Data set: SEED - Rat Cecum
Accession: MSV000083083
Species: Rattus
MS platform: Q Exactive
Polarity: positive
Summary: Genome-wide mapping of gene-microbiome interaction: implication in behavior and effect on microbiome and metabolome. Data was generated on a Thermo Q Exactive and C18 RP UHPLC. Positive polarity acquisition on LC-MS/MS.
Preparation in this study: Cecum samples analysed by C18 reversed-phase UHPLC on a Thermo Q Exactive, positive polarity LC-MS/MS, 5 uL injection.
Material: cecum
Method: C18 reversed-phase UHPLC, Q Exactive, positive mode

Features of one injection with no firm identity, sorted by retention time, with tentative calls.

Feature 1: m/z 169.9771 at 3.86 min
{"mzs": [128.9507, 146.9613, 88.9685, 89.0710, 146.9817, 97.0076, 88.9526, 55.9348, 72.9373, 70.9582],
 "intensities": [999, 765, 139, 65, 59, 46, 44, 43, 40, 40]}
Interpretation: Reads as inorganic or metal-containing ion. Estimated probability 0.80.

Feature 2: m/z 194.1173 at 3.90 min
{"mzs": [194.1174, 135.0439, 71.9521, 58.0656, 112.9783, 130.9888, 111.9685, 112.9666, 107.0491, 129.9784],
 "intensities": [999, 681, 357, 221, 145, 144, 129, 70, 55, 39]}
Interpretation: Likely formula C11H16NO2 ([M]+, ion C11H16NO2+). Estimated probability 0.81.
Peaks:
  194.1174: C11H16NO2+ precursor
  135.0439: C8H7O2+ loss of C3H9N
  107.0491: C7H7O+ loss of C4H9NO
  58.0656: C3H8N+
Candidates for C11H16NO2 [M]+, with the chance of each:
  (4-carboxyphenyl)methyl-trimethylazanium, C[N+](C)(C)Cc1ccc(C(=O)O)cc1 (0.48)
  (3-carboxyphenyl)methyl-trimethylazanium, C[N+](C)(C)Cc1cccc(C(=O)O)c1 (0.03)
  something else (0.49)

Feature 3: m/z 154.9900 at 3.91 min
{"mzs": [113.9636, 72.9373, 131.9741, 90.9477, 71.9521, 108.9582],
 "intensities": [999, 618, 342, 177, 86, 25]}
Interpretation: Reads as inorganic or metal-containing ion. Estimated probability 0.80.

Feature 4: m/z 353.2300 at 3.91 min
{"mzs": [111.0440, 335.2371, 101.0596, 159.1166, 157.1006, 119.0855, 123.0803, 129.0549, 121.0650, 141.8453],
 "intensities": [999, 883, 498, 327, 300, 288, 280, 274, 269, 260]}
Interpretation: Fragments with one fitting formula: 159.1166 C12H15+, 157.1006 C12H13+, 129.0549 C6H9O3+, 121.0650 C8H9O+, 119.0855 C9H11+, 111.0440 C6H7O2+, 101.0596 C5H9O2+.

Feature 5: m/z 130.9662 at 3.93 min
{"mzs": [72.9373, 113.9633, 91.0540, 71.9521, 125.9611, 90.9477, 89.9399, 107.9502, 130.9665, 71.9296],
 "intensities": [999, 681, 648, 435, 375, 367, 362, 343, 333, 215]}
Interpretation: Reads as inorganic or metal-containing ion. Estimated probability 0.80.

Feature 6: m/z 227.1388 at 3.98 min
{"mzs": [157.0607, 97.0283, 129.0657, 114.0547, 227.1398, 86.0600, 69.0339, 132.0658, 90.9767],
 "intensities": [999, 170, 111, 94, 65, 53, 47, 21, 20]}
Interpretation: [M+H]+ of C11H18N2O3, probably pentobarbital, CCCC(C)C1(CC)C(=O)NC(=O)NC1=O. Class: Azolidines. Estimated probability 0.74.
Peaks:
  227.1398: C11H19N2O3+ precursor
  157.0607: C6H9N2O3+ loss of C5H10
  129.0657: C5H9N2O2+ loss of C6H10O
  114.0547: C5H8NO2+
  97.0283: C5H5O2+
  86.0600: C4H8NO+
  69.0339: C4H5O+
Candidates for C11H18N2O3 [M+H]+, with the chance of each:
  pentobarbital, CCCC(C)C1(CC)C(=O)NC(=O)NC1=O (0.74)
  something else (0.26)

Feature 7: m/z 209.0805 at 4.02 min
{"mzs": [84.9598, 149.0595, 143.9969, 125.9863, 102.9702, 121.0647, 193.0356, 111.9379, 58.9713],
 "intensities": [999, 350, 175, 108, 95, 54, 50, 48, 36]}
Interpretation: Ion formula probably C11H13O4+. This spectrum alone may not be enough to confirm it. Some main peaks are unassigned, so the spectrum may be mixed.

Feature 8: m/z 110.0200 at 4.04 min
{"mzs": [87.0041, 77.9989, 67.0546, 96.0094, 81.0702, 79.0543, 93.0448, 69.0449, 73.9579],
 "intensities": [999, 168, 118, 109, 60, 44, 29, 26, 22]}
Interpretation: Unassigned.

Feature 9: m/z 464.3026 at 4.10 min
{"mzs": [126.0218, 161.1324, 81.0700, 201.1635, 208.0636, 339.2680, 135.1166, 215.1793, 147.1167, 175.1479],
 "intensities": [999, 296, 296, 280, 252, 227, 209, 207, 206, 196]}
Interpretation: Fragments with one fitting formula: 161.1324 C12H17+, 147.1167 C11H15+, 135.1166 C10H15+, 81.0700 C6H9+.

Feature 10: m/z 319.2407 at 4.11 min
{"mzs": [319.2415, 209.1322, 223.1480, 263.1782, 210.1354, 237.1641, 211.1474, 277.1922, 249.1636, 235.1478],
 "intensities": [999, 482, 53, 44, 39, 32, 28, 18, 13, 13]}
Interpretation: Ion formula probably C24H31+. Estimated probability 0.69.
Peaks:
  319.2415: C24H31+ precursor
  263.1782: C20H23+ loss of C4H8
  237.1641: C18H21+ loss of C6H10
  223.1480: C17H19+ loss of C7H12
  211.1474: C16H19+
  209.1322: C16H17+

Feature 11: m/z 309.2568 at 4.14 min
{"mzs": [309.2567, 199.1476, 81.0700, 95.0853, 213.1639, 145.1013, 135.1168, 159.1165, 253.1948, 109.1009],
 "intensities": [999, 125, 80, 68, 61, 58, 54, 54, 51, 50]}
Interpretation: Neutral losses: C4H8 to 253.1948. Candidate ion formulas, none certain: C23H33+ (95% of fragment height). Assuming C23H33+: fragments: 253.1948 C19H25+, 213.1639 C16H21+, 199.1476 C15H19+, 159.1165 C12H15+, 145.1013 C11H13+, 135.1168 C10H15+, 109.1009 C8H13+, 95.0853 C7H11+, 81.0700 C6H9+.

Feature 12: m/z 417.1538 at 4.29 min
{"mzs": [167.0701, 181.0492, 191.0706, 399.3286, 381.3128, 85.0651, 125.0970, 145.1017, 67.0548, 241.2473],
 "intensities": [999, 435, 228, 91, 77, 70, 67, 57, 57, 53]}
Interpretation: Ion formula probably C22H25O8+. Estimated probability 0.66.
Peaks:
  191.0706: C11H11O3+
  181.0492: C9H9O4+
  167.0701: C9H11O3+
  145.1017: C11H13+
  125.0970: C8H13O+
  85.0651: C5H9O+
  67.0548: C5H7+

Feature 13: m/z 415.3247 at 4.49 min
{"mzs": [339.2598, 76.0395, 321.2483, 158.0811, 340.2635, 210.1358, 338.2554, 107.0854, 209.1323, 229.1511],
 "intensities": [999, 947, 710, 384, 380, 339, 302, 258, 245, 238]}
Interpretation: Fragments with one fitting formula: 158.0811 C7H12NO3+, 107.0854 C8H11+, 76.0395 C2H6NO2+.

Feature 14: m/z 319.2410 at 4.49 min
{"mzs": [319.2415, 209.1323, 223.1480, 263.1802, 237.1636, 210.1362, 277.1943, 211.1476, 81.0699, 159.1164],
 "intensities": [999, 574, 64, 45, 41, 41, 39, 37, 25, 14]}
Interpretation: Ion formula probably C24H31+. Estimated probability 0.69.
Peaks:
  319.2415: C24H31+ precursor
  277.1943: C21H25+ loss of C3H6
  263.1802: C20H23+ loss of C4H8
  237.1636: C18H21+ loss of C6H10
  223.1480: C17H19+ loss of C7H12
  211.1476: C16H19+
  209.1323: C16H17+
  81.0699: C6H9+

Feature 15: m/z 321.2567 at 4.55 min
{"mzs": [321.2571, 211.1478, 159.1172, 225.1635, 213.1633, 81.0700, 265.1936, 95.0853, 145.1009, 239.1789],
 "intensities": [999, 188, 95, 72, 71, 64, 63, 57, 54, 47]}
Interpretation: Ion formula probably C24H33+. This spectrum alone may not be enough to confirm it. Estimated probability 0.59.
Peaks:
  321.2571: C24H33+ precursor
  265.1936: C20H25+ loss of C4H8
  239.1789: C18H23+ loss of C6H10
  225.1635: C17H21+ loss of C7H12
  213.1633: C16H21+
  211.1478: C16H19+
  159.1172: C12H15+
  145.1009: C11H13+
  95.0853: C7H11+
  81.0700: C6H9+
Candidates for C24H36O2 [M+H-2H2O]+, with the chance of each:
  CC12CCC(O)CC1=CC(O)C1C2CCC2(C)C(C3=CCCC3)CCC12 (0.20)
  CC#CC(C)(O)C1CCC2C3CC=C4CC(O)CCC4(C)C3CCC21C (0.04)
  CC12CCC(C3=CCCC3)CC1=CC(O)C1C2CCC2(C)C(O)CCC12 (0.04)
  something else (0.72)

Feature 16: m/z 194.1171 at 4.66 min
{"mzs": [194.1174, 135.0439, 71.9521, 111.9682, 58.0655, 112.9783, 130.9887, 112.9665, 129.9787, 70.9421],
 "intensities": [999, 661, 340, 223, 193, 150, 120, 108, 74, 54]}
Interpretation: Likely formula C11H16NO2 ([M]+, ion C11H16NO2+).

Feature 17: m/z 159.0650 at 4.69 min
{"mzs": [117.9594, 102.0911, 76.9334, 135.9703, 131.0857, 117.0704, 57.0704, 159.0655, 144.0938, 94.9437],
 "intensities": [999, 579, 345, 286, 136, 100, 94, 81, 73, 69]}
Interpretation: Reads as inorganic or metal-containing ion. A better scan would help confirm this. Estimated probability 0.78.

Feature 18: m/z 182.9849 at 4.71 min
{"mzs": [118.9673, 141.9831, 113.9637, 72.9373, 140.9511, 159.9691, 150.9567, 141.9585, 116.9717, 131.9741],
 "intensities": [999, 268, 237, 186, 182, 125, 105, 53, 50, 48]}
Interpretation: Reads as inorganic or metal-containing ion. Estimated probability 0.80.

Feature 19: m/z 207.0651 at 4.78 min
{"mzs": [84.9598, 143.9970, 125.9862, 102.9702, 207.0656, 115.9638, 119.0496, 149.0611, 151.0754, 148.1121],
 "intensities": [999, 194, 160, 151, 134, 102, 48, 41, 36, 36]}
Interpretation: Likely calcium adduct ion: CaC5H15N2O4+. Estimated probability 0.91.

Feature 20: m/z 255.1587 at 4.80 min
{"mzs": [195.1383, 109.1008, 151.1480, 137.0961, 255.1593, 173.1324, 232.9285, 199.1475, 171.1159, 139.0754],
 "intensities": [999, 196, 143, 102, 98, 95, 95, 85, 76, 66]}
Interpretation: Likely formula C14H22O4 ([M+H]+, ion C14H23O4+). Estimated probability 0.86.
Peaks:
  255.1593: C14H23O4+ precursor
  195.1383: C12H19O2+ loss of C2H4O2
  173.1324: C13H17+ loss of CH6O4
  171.1159: C13H15+ loss of CH8O4
  151.1480: C11H19+
  139.0754: C8H11O2+
  137.0961: C9H13O+
  109.1008: C8H13+

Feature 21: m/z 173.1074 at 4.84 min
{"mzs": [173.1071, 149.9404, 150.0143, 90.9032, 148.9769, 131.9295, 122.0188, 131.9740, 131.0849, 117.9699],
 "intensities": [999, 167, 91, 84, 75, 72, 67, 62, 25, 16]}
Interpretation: Reads as inorganic or metal-containing ion. Estimated probability 0.80.

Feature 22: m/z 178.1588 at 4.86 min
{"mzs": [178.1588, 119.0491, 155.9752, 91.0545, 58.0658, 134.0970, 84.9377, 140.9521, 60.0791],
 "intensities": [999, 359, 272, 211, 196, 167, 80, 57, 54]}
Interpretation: Ion formula probably C12H20N+.

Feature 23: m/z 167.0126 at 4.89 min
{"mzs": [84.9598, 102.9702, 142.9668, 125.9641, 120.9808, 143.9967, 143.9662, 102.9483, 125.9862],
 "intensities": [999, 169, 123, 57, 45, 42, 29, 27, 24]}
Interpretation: Reads as inorganic or metal-containing ion. Estimated probability 0.80.

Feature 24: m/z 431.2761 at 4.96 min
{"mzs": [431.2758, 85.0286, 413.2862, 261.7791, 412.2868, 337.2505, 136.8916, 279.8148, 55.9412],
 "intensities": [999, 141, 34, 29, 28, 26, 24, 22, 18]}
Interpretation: Fragments with one fitting formula: 85.0286 C4H5O2+. Candidate ion formulas, none certain: C24H40NaO5+ (36% of fragment height).

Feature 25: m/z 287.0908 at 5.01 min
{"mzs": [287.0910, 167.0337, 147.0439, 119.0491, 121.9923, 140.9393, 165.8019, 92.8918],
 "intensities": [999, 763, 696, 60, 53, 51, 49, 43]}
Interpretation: [M+H]+ of C16H14O5, probably Sakuranetin, COc1cc(O)c2c(c1)OC(c1ccc(O)cc1)CC2=O. Estimated probability 0.73.
Peaks:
  287.0910: C16H15O5+ precursor
  167.0337: C8H7O4+
  147.0439: C9H7O2+
  119.0491: C8H7O+
Candidates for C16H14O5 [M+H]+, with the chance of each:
  Sakuranetin, COc1cc(O)c2c(c1)OC(c1ccc(O)cc1)CC2=O (0.73)
  something else (0.27)

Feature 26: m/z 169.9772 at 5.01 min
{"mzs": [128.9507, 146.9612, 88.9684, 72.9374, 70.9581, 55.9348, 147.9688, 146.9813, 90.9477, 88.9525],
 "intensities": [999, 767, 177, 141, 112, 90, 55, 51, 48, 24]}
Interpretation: Reads as inorganic or metal-containing ion. Estimated probability 0.80.

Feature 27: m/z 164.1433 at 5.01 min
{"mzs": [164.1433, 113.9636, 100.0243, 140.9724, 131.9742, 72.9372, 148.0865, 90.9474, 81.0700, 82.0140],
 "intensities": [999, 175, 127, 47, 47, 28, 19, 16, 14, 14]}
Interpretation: Fragments with one fitting formula: 81.0700 C6H9+.

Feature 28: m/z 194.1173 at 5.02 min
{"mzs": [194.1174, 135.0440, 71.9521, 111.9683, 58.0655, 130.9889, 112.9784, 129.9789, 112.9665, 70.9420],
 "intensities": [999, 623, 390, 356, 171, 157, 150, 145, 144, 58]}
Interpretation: Likely formula C11H16NO2 ([M]+, ion C11H16NO2+).

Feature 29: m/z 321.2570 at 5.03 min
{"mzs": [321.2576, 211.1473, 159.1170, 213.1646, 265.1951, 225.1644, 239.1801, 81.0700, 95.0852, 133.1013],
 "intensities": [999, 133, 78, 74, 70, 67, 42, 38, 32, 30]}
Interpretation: Ion formula probably C24H33+. Estimated probability 0.69.
Peaks:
  321.2576: C24H33+ precursor
  265.1951: C20H25+ loss of C4H8
  239.1801: C18H23+ loss of C6H10
  225.1644: C17H21+ loss of C7H12
  213.1646: C16H21+
  211.1473: C16H19+
  159.1170: C12H15+
  133.1013: C10H13+
  95.0852: C7H11+
  81.0700: C6H9+
Candidates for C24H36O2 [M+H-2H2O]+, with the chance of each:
  CC12CCC(O)CC1=CC(O)C1C2CCC2(C)C(C3=CCCC3)CCC12 (0.39)
  CC12CCC(C3=CCCC3)CC1=CC(O)C1C2CCC2(C)C(O)CCC12 (0.08)
  something else (0.53)

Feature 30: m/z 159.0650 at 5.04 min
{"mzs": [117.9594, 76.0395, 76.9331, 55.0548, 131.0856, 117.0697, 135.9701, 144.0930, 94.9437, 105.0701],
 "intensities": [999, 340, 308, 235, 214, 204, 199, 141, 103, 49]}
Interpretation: Reads as inorganic or metal-containing ion. A better scan would help confirm this. Estimated probability 0.78.
